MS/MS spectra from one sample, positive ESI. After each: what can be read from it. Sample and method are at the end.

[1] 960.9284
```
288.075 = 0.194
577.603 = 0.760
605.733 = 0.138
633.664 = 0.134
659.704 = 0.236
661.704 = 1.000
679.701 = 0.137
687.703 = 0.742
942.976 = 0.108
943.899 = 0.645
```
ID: Best ion formula, uncertain: C62H122NO5+. This scan alone may not settle the call. Eluted at 74.9 min.

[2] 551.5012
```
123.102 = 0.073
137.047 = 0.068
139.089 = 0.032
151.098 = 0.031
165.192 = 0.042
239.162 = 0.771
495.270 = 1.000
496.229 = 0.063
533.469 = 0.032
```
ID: Best ion formula, uncertain: C35H67O4+. This scan alone may not settle the call. Eluted at 74.9 min.

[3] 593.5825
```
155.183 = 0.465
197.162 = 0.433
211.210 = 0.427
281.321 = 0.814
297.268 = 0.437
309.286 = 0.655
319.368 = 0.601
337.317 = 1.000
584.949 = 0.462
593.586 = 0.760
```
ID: Best ion formula, uncertain: C39H77O3+. This scan alone may not settle the call. Much of the strong signal is not assigned to this ion. Eluted at 75.0 min.

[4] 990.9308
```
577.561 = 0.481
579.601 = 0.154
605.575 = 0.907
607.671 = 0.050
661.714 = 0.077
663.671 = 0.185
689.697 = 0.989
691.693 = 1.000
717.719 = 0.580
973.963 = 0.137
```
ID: Best ion formula, uncertain: C63H124NO6+. This scan alone may not settle the call. Eluted at 75.1 min.

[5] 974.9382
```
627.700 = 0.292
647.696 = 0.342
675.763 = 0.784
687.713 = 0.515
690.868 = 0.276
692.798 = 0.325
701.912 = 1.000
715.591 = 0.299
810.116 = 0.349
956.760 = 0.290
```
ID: Best ion formula, uncertain: C63H124NO5+. This scan alone may not settle the call. Eluted at 75.2 min.

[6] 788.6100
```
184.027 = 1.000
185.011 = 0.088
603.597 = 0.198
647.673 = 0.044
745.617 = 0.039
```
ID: Best ion formula, uncertain: C44H87NO8P+. Class: Glycerophospholipids. Eluted at 75.2 min.
Peaks: m/z 184.027 C8H9O3P+•

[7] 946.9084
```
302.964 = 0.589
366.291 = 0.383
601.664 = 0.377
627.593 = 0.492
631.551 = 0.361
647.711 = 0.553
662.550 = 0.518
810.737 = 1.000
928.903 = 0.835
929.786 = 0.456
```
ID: Best ion formula, uncertain: C61H120NO5+. Eluted at 75.2 min.

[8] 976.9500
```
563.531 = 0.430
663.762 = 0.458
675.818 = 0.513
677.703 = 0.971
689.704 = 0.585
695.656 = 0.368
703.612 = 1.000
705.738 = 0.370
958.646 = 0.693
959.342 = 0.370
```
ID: Best ion formula, uncertain: C63H124NO5+. The selected precursor is its M+2 isotope peak. Eluted at 75.3 min.

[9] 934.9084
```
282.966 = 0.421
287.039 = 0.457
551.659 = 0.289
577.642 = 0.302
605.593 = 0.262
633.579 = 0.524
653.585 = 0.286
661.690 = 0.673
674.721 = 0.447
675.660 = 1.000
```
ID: Best ion formula, uncertain: C60H120NO5+. This scan alone may not settle the call. Eluted at 75.4 min.

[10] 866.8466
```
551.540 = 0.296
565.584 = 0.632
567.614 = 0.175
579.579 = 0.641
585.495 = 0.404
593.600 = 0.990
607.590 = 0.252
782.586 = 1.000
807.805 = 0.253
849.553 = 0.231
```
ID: Best ion formula, uncertain: C55H112NO5+. This scan alone may not settle the call. Eluted at 75.5 min.

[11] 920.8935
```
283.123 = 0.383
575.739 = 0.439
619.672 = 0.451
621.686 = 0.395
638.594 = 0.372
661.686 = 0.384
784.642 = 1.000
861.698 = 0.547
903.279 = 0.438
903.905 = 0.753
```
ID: Best ion formula, uncertain: C59H118NO5+. This scan alone may not settle the call. Eluted at 75.5 min.

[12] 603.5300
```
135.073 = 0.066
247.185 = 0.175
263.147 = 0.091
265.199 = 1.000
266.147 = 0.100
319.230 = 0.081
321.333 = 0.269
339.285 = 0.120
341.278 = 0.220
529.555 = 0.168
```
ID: Best ion formula, uncertain: C39H71O4+. Much of the strong signal is not assigned to this ion. Eluted at 75.6 min.

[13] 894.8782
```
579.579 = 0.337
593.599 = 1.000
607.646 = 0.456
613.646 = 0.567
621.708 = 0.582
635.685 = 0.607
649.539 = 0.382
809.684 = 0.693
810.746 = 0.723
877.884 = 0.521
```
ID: Best ion formula, uncertain: C57H116NO5+. This scan alone may not settle the call. Eluted at 75.6 min.

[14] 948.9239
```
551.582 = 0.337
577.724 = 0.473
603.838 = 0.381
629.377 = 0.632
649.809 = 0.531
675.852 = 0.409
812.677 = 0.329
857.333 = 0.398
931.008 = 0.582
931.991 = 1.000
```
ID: Best ion formula, uncertain: C61H122NO5+. This scan alone may not settle the call. Eluted at 75.7 min.

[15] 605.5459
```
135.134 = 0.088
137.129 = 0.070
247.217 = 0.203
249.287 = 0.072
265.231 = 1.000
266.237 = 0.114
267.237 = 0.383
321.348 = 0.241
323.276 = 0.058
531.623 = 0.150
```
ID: Best ion formula, uncertain: C39H73O4+. Eluted at 75.7 min.

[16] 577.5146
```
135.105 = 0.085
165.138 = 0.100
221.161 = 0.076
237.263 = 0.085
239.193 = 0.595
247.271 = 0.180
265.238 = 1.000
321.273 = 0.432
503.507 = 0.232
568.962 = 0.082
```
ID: Best ion formula, uncertain: C37H69O4+. This scan alone may not settle the call. Eluted at 75.7 min.

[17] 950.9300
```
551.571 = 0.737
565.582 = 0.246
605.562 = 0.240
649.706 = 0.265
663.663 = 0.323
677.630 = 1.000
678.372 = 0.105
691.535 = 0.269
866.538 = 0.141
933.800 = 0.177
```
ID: Best ion formula, uncertain: C61H122NO5+. The selected precursor is its M+2 isotope peak. Eluted at 75.8 min.

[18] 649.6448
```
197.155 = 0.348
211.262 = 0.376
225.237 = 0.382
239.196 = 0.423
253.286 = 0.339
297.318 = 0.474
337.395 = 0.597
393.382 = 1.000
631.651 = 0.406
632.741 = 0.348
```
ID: Best ion formula, uncertain: C43H85O3+. This scan alone may not settle the call. Much of the strong signal is not assigned to this ion. Eluted at 75.9 min.

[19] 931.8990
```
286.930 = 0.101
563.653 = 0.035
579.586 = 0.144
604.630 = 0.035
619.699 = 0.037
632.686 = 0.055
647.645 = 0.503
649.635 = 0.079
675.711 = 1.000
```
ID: Best ion formula, uncertain: C61H119O5+. This scan alone may not settle the call. Much of the strong signal is not assigned to this ion. Eluted at 75.9 min.

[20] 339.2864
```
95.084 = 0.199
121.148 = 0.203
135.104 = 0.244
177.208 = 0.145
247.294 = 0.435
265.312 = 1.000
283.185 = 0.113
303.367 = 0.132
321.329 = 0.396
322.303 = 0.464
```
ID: The ion is C21H39O3+. This scan alone may not settle the call. Much of the strong signal is not assigned to this ion. Eluted at 76.1 min.

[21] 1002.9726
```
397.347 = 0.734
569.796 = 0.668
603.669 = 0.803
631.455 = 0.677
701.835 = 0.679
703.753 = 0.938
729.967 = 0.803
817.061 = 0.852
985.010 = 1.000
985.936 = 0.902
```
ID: Best ion formula, uncertain: C65H128NO5+. This scan alone may not settle the call. Eluted at 76.2 min.

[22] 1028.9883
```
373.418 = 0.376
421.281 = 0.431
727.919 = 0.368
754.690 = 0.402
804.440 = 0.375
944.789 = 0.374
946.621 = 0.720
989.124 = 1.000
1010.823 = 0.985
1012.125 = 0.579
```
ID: Best ion formula, uncertain: C67H130NO5+. This scan alone may not settle the call. Much of the strong signal is not assigned to this ion. Eluted at 76.2 min.

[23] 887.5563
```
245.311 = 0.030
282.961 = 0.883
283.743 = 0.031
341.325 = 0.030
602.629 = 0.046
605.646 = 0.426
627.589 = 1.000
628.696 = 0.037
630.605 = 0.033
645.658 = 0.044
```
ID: Likely formula C45H85O13P ([M+Na]+, ion C45H85NaO13P+). This scan alone may not settle the call. Eluted at 76.5 min.
Peaks: m/z 627.589 C39H79O5+

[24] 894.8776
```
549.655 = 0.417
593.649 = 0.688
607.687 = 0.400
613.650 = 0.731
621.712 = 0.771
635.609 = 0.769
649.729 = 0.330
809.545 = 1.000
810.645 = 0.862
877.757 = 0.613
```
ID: Best ion formula, uncertain: C57H116NO5+. This scan alone may not settle the call. Eluted at 76.5 min.

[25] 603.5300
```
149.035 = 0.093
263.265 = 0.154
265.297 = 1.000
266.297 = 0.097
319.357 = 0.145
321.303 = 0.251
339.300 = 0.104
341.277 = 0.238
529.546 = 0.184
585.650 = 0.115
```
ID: The ion is C39H71O4+. This scan alone may not settle the call. Much of the strong signal is not assigned to this ion. Eluted at 76.7 min.

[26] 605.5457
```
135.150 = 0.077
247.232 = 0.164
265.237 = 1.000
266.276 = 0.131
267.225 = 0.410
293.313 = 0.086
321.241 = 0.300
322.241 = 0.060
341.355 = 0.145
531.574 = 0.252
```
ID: Best ion formula, uncertain: C39H73O4+. This scan alone may not settle the call. Eluted at 76.7 min.

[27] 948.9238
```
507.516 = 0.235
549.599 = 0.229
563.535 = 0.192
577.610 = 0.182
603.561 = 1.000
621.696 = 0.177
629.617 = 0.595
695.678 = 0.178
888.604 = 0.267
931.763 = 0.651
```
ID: Best ion formula, uncertain: C61H122NO5+. This scan alone may not settle the call. Eluted at 76.8 min.

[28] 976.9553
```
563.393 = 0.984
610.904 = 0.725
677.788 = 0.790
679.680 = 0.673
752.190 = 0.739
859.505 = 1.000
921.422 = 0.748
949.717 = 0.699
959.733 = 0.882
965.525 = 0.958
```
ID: Best ion formula, uncertain: C63H126NO5+. This scan alone may not settle the call. Eluted at 76.9 min.

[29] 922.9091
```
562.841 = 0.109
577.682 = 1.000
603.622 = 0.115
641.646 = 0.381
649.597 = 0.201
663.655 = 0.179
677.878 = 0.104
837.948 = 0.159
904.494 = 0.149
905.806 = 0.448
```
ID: Best ion formula, uncertain: C59H120NO5+. This scan alone may not settle the call. Eluted at 76.9 min.

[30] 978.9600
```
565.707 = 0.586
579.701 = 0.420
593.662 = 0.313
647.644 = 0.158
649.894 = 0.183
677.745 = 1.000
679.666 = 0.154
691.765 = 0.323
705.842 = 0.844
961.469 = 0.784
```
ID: Best ion formula, uncertain: C63H126NO5+. The selected precursor is its M+2 isotope peak. Eluted at 77.1 min.

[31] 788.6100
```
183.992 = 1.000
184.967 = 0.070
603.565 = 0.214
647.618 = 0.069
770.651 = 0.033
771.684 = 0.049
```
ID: Likely formula C44H86NO8P ([M+H]+, ion C44H87NO8P+). This scan alone may not settle the call. Eluted at 77.2 min.
Peaks: m/z 603.565 C40H75O3+

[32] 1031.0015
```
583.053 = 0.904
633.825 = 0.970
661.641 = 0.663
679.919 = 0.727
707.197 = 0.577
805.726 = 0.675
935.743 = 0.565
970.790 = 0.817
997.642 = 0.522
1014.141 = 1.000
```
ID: Best ion formula, uncertain: C67H132NO5+. This scan alone may not settle the call. Eluted at 77.3 min.

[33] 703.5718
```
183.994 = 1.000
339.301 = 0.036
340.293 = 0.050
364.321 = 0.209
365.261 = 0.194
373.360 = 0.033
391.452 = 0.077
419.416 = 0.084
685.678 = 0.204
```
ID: Best ion formula, uncertain: C39H80N2O6P+. This scan alone may not settle the call. Eluted at 77.4 min.

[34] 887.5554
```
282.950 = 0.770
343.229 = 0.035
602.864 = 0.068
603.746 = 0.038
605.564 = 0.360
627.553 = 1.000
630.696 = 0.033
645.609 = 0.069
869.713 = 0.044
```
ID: Best ion formula, uncertain: C45H85NaO13P+. This scan alone may not settle the call. Eluted at 77.4 min.

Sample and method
Sample origin: Homo sapiens
Mass spectrometer: LTQ Orbitrap Velos
Preparation in this study: Lipids extracted from infected cells; LC-MS on LTQ Orbitrap Velos in positive ionization mode.
This injection: time: 60 h post-infection; strain: 2B4; material: cells; method: lipidomics, positive ionization, LTQ Orbitrap Velos; treatment: icSARS-CoV delta ORF6 mutant infection; dose: MOI 5
Title: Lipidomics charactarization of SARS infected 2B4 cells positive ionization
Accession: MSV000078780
